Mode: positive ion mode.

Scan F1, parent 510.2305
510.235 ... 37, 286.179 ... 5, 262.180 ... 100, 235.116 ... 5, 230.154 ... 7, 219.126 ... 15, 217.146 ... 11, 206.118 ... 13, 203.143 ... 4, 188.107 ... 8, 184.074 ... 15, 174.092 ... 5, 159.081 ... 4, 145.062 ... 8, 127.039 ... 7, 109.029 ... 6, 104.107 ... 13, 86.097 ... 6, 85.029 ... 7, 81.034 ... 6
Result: Low-mass fragments fit 127.039 C6H7O3+, 109.029 C6H5O2+, 104.107 C5H14NO+, 86.097 C5H12N+, 85.029 C4H5O2+, 81.034 C5H5O+. Ranked ion formulas (unconfirmed): C29H36NO5S+ 0.49; C23H37NNaO10+ 0.12. Retention 9.6 min.

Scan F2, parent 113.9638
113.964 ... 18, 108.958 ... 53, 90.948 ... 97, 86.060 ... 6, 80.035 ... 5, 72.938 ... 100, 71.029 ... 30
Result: Reads as iron adduct ion (FeC2H4NO+). Estimated probability 0.97. Retention 10.6 min.

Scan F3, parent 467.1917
447.347 ... 4, 219.138 ... 100 (C14H19O2+), 201.128 ... 29 (C14H17O+), 173.133 ... 25 (C13H17+), 173.096 ... 49 (C12H13O+), 163.076 ... 6 (C10H11O2+), 159.081 ... 23 (C11H11O+), 145.101 ... 43 (C11H13+), 145.065 ... 5 (C10H9O+), 131.086 ... 27 (C10H11+), 127.039 ... 11 (C6H7O3+), 109.029 ... 8 (C6H5O2+), 97.028 ... 4 (C5H5O2+), 87.008 ... 4 (C3H3O3+), 85.029 ... 13 (C4H5O2+), 81.034 ... 6 (C5H5O+)
Result: Tentative composition C23H31O10+. Estimated probability 0.75. Retention 10.3 min.

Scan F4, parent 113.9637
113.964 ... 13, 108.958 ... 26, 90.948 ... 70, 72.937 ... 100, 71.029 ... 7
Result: Reads as iron adduct ion (FeC2H4NO+). Estimated probability 0.97. Retention 9.7 min.

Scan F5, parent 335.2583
335.259 ... 100 (C21H35O3+ precursor), 317.248 ... 5 (C21H33O2+), 261.222 ... 10 (C18H29O+), 243.211 ... 10 (C18H27+), 187.148 ... 5 (C14H19+), 173.133 ... 7 (C13H17+), 163.149 ... 5 (C12H19+), 161.133 ... 7 (C12H17+), 159.117 ... 9 (C12H15+), 149.133 ... 10 (C11H17+), 147.117 ... 10 (C11H15+), 145.101 ... 10 (C11H13+), 137.133 ... 4 (C10H17+), 135.117 ... 18 (C10H15+), 133.101 ... 13 (C10H13+), 131.086 ... 12 (C10H11+), 123.117 ... 12 (C9H15+), 123.081 ... 4 (C8H11O+), 121.101 ... 26 (C9H13+), 119.086 ... 17 (C9H11+), 117.070 ... 6 (C9H9+), 109.101 ... 33 (C8H13+), 107.086 ... 29 (C8H11+), 105.070 ... 16 (C8H9+), 97.101 ... 4 (C7H13+), 97.065 ... 4 (C6H9O+), 95.086 ... 70 (C7H11+), 95.049 ... 6 (C6H7O+), 93.070 ... 50 (C7H9+), 91.054 ... 18 (C7H7+), 83.086 ... 8 (C6H11+), 81.070 ... 79 (C6H9+), 79.055 ... 37 (C6H7+)
Result: A weak lead: MG 18:3, C21H36O4, [M+H-H2O]+. Estimated probability 0.69. Retention 10.5 min.

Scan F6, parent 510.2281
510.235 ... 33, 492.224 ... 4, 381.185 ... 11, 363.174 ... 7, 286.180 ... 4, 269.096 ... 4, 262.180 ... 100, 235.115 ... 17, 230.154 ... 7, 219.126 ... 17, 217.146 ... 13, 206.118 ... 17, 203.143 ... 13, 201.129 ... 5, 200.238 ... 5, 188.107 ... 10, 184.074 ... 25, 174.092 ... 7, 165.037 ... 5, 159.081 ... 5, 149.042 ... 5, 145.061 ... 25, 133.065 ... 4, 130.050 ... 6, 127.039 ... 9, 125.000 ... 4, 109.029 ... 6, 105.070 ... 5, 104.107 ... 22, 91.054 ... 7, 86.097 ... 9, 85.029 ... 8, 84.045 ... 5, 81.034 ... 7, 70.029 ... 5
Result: Losses from the precursor: C5H7NO3 to 381.185. Low-mass fragments fit 145.061 C5H9N2O3+, 130.050 C5H8NO3+, 127.039 C6H7O3+, 109.029 C6H5O2+, 104.107 C5H14NO+, 91.054 C7H7+, 86.097 C5H12N+, 85.029 C4H5O2+, 81.034 C5H5O+. Possible markers: 104.107 (choline). Ranked ion formulas (unconfirmed): C24H36N3O7S+ 0.09. Retention 9.5 min.

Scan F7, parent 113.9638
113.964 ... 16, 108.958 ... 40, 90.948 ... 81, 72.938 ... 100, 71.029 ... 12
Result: Reads as iron adduct ion (FeC2H4NO+). Estimated probability 0.97. Retention 10.0 min.

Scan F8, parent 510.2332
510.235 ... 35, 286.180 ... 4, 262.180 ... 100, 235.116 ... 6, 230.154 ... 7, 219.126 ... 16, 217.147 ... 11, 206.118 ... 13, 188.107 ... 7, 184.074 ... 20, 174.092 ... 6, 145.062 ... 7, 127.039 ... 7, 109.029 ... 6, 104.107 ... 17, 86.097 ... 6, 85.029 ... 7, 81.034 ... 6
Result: Low-mass fragments fit 127.039 C6H7O3+, 109.029 C6H5O2+, 104.107 C5H14NO+, 86.097 C5H12N+, 85.029 C4H5O2+, 81.034 C5H5O+. Possible markers: 104.107 (choline). Ranked ion formulas (unconfirmed): C23H37NNaO10+ 0.09. Retention 9.6 min.

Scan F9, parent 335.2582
335.259 ... 100 (C21H35O3+ precursor), 317.248 ... 4 (C21H33O2+), 317.209 ... 7, 277.142 ... 3, 261.222 ... 9 (C18H29O+), 243.211 ... 9 (C18H27+), 187.148 ... 4 (C14H19+), 173.133 ... 6 (C13H17+), 163.149 ... 7 (C12H19+), 161.133 ... 9 (C12H17+), 159.118 ... 8 (C12H15+), 149.133 ... 10 (C11H17+), 149.097 ... 3 (C10H13O+), 147.117 ... 9 (C11H15+), 145.102 ... 10 (C11H13+), 137.133 ... 4 (C10H17+), 135.117 ... 18 (C10H15+), 133.101 ... 14 (C10H13+), 131.086 ... 13 (C10H11+), 123.117 ... 12 (C9H15+), 123.081 ... 6 (C8H11O+), 121.102 ... 27 (C9H13+), 119.086 ... 16 (C9H11+), 117.070 ... 6 (C9H9+), 109.101 ... 31 (C8H13+), 107.086 ... 30 (C8H11+), 105.070 ... 18 (C8H9+), 97.101 ... 6 (C7H13+), 97.065 ... 4 (C6H9O+), 95.086 ... 75 (C7H11+), 95.049 ... 6 (C6H7O+), 93.070 ... 53 (C7H9+), 91.054 ... 20 (C7H7+), 83.086 ... 11 (C6H11+), 81.070 ... 74 (C6H9+), 79.055 ... 40 (C6H7+)
Result: A weak lead: MG 18:3, C21H36O4, [M+H-H2O]+. Estimated probability 0.69. Retention 10.4 min.

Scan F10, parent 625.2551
488.171 ... 37 (C28H26NO7+), 462.192 ... 28 (C27H28NO6+), 447.351 ... 7, 351.087 ... 100 (C20H15O6+), 325.107 ... 84 (C19H17O5+), 323.092 ... 14 (C19H15O5+), 308.068 ... 77 (C18H12O5+•), 307.097 ... 31 (C19H15O4+), 295.096 ... 5 (C18H15O4+), 293.081 ... 19 (C18H13O4+), 293.046 ... 7 (C17H9O5+), 292.073 ... 14 (C18H12O4+•), 265.086 ... 21 (C17H13O3+), 264.078 ... 6, 263.070 ... 6 (C17H11O3+), 250.063 ... 5, 237.091 ... 7 (C16H13O2+), 233.061 ... 8 (C16H9O2+), 201.055 ... 32 (C12H9O3+), 187.039 ... 8 (C11H7O3+), 177.055 ... 17 (C10H9O3+), 175.039 ... 17 (C10H7O3+), 164.071 ... 15 (C9H10NO2+), 161.060 ... 6 (C10H9O2+), 150.068 ... 8, 149.060 ... 12 (C9H9O2+), 147.044 ... 17 (C9H7O2+), 138.092 ... 6 (C8H12NO+), 137.060 ... 17 (C8H9O2+), 136.076 ... 8 (C8H10NO+), 133.028 ... 9 (C8H5O2+), 121.065 ... 97 (C8H9O+), 119.050 ... 10 (C8H7O+), 103.054 ... 7 (C8H7+), 93.070 ... 11 (C7H9+), 91.054 ... 9 (C7H7+)
Result: [M+H]+ of C36H36N2O8; probably Grossamide or its isomer, COc1cc(C2Oc3c(OC)cc(C=CC(=O)NCCc4ccc(O)cc4)cc3C2C(=O)NCCc2ccc(O)cc2)ccc1O or a near isomer. Estimated probability 0.83. Retention 10.1 min.
Candidates for C36H36N2O8 [M+H]+, with the chance of each: Grossamide or its isomer, COc1cc(C2Oc3c(OC)cc(C=CC(=O)NCCc4ccc(O)cc4)cc3C2C(=O)NCCc2ccc(O)cc2)ccc1O: 35%; COc1cc(C=C(C(=O)NCCc2ccc(O)cc2)C(=Cc2ccc(O)c(OC)c2)C(=O)NCCc2ccc(O)cc2)ccc1O: 5%; COc1cc(O)cc(C2Oc3c(OC)cc(C=CC(=O)NCCc4ccc(O)cc4)cc3C2C(=O)NCCc2ccc(O)cc2)c1: 3%; something else: 57%

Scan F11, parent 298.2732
298.274 ... 100 (C18H36NO2+ precursor), 293.081 ... 5, 289.049 ... 4, 280.264 ... 46 (C18H34NO+), 278.057 ... 4, 268.264 ... 7 (C17H34NO+), 262.253 ... 8 (C18H32N+), 250.253 ... 6 (C17H32N+), 161.042 ... 4, 147.044 ... 24, 138.092 ... 3 (C8H12NO+), 136.062 ... 9, 135.117 ... 3 (C10H15+), 133.102 ... 4 (C10H13+), 123.117 ... 4 (C9H15+), 122.068 ... 3, 121.101 ... 6 (C9H13+), 121.065 ... 35 (C8H9O+), 119.086 ... 5 (C9H11+), 119.050 ... 5, 109.101 ... 11 (C8H13+), 107.086 ... 6 (C8H11+), 105.070 ... 6 (C8H9+), 97.101 ... 5 (C7H13+), 97.065 ... 3 (C6H9O+), 95.086 ... 19 (C7H11+), 95.049 ... 6 (C6H7O+), 93.070 ... 15 (C7H9+), 91.054 ... 13 (C7H7+), 86.060 ... 3 (C4H8NO+), 84.045 ... 9 (C4H6NO+), 83.086 ... 8 (C6H11+), 82.065 ... 5 (C5H8N+), 81.070 ... 21 (C6H9+), 79.054 ... 10 (C6H7+), 72.045 ... 6 (C3H6NO+)
Result: Tentative composition C18H36NO2+. Estimated probability 0.77. Retention 9.7 min.

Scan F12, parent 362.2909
277.216 ... 28 (C18H29O2+), 189.112 ... 21 (C9H17O4+), 179.143 ... 6 (C12H19O+), 173.118 ... 100 (C9H17O3+), 155.143 ... 88 (C10H19O+), 155.107 ... 34 (C9H15O2+), 151.112 ... 5 (C10H15O+), 137.096 ... 5 (C9H13O+), 125.096 ... 21 (C8H13O+), 123.117 ... 24 (C9H15+), 119.086 ... 6 (C9H11+), 109.101 ... 57 (C8H13+), 107.086 ... 7 (C8H11+), 99.081 ... 8 (C6H11O+), 97.101 ... 19 (C7H13+), 95.086 ... 10 (C7H11+), 93.070 ... 7 (C7H9+), 83.086 ... 10 (C6H11+), 81.070 ... 57 (C6H9+), 79.055 ... 8 (C6H7+), 71.086 ... 6 (C5H11+), 71.050 ... 99 (C4H7O+)
Result: A weak lead: FA 19:1;O3, C19H36O5, [M+NH4]+. Estimated probability 0.64. Retention 10.6 min.

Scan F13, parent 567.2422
567.242 ... 100 (C26H40NaO12+ precursor), 365.106 ... 28 (C12H22NaO11+), 363.091 ... 7, 322.221 ... 2, 305.085 ... 2 (C10H18NaO9+), 184.074 ... 5 (C9H12O4+•), 177.055 ... 2 (C10H9O3+), 147.045 ... 2 (C9H7O2+), 145.061 ... 3, 107.085 ... 2 (C8H11+), 95.086 ... 2 (C7H11+), 86.097 ... 2, 81.070 ... 1 (C6H9+)
Result: Tentative composition C26H40NaO12+. Estimated probability 0.87. Retention 9.3 min.

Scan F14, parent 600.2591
582.249 ... 34 (C27H40N3O9S+), 507.216 ... 19 (C25H35N2O7S+), 453.204 ... 32 (C25H29N2O6+), 447.347 ... 9, 435.195 ... 16 (C22H31N2O5S+), 381.148 ... 14 (C18H25N2O5S+), 309.152 ... 31 (C17H25O3S+), 308.091 ... 18, 307.137 ... 27 (C17H23O3S+), 293.175 ... 11 (C17H25O4+), 291.141 ... 10 (C17H23O2S+), 275.164 ... 26 (C17H23O3+), 233.060 ... 12, 203.107 ... 13 (C13H15O2+), 203.049 ... 20, 199.072 ... 10 (C8H11N2O4+), 179.049 ... 30, 162.022 ... 23 (C5H8NO3S+), 161.096 ... 16 (C11H13O+), 155.082 ... 22 (C7H11N2O2+), 145.061 ... 100 (C5H9N2O3+), 144.012 ... 10 (C5H6NO2S+), 139.112 ... 25 (C9H15O+), 133.102 ... 9 (C10H13+), 130.050 ... 18 (C5H8NO3+), 116.017 ... 21 (C4H6NOS+), 109.076 ... 13 (C6H9N2+), 105.070 ... 10 (C8H9+), 99.055 ... 13 (C4H7N2O+), 95.086 ... 17 (C7H11+), 93.070 ... 9 (C7H9+), 84.045 ... 15 (C4H6NO+), 81.070 ... 10 (C6H9+), 79.055 ... 9 (C6H7+), 76.022 ... 23 (C2H6NS+), 70.029 ... 18 (C3H4NO+)
Result: Ion C27H42N3O10S+, likely [M+H]+ of C27H41N3O10S; structure open. Estimated probability 0.71. Retention 9.6 min.

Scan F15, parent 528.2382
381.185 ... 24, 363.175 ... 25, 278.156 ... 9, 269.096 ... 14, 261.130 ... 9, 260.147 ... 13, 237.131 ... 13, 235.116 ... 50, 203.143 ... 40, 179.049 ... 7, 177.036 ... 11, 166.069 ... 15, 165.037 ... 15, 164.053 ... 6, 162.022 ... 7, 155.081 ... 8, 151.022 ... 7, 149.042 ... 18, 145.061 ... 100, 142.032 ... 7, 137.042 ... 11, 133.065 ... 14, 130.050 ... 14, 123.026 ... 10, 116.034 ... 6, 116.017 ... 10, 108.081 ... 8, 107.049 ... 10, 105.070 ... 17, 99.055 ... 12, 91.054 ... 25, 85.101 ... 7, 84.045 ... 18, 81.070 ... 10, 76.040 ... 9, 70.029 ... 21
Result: Low-mass fragments fit 145.061 C5H9N2O3+, 130.050 C5H8NO3+, 116.034 C4H6NO3+, 108.081 C7H10N+, 107.049 C7H7O+, 105.070 C8H9+, 99.055 C4H7N2O+, 91.054 C7H7+, 85.101 C6H13+, 84.045 C4H6NO+, 81.070 C6H9+, 76.040 C2H6NO2+, 70.029 C3H4NO+. Possible markers: 91.054 (benzyl or tropylium), 84.045 (glutamate or glutamine fragment). Ranked ion formulas (unconfirmed): C24H38N3O8S+ 0.27. Retention 9.5 min.

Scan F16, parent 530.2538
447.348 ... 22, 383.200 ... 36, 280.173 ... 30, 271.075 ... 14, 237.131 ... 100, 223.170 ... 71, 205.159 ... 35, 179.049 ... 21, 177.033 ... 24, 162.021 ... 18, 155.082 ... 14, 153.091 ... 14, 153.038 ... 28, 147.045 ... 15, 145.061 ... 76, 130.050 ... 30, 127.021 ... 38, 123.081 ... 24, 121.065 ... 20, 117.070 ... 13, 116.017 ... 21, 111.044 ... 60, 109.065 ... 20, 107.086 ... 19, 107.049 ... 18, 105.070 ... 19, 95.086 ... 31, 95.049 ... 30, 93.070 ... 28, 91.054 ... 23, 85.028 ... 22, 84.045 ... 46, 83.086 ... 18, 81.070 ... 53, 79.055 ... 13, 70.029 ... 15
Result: Low-mass fragments fit 155.082 C7H11N2O2+, 145.061 C5H9N2O3+, 130.050 C5H8NO3+, 123.081 C8H11O+, 121.065 C8H9O+, 117.070 C9H9+, 111.044 C6H7O2+, 109.065 C7H9O+, 107.086 C8H11+, 107.049 C7H7O+, 105.070 C8H9+, 95.086 C7H11+, 95.049 C6H7O+, 93.070 C7H9+, 91.054 C7H7+, 85.028 C4H5O2+, 84.045 C4H6NO+, 83.086 C6H11+, 81.070 C6H9+, 79.055 C6H7+, 70.029 C3H4NO+. Possible markers: 91.054 (benzyl or tropylium), 84.045 (glutamate or glutamine fragment). Ranked ion formulas (unconfirmed): C24H40N3O8S+ 0.29. Retention 9.8 min.

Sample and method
Source: Solanum lycopersicum
Mass spectrometer: Q Exactive
Preparation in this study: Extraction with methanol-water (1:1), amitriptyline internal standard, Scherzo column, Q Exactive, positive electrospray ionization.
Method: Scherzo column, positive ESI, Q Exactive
Extract: methanol-water (1:1)
Material: Skin
Dataset: Tomato Endophyte Positive Mode
Keywords: Tomato, Endophyte
Accession: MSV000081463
